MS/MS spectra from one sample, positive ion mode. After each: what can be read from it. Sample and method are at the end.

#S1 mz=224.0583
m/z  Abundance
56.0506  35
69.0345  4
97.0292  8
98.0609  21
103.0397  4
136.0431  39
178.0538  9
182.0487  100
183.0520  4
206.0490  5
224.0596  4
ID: Fragments with one fitting formula: 98.0609 C5H8NO+, 56.0506 C3H6N+. No formula scored well. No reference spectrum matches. Observed at 6.5 min.

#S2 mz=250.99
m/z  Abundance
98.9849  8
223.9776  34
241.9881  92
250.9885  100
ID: Reads as inorganic or metal-containing ion. Observed at 6.6 min.

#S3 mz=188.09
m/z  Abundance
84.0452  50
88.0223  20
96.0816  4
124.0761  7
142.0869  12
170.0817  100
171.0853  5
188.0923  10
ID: No formula scored well. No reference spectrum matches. Observed at 6.7 min.

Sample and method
Organism: Pseudomonas_sp
Instrument: Q Exactive
Preparation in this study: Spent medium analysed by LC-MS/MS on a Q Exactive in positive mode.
Strain: URHB0015
Treatment: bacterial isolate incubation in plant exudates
Method: Q Exactive, positive mode, LC-MS/MS
Material: spent medium
Data set: Avena isolates exudates uptake
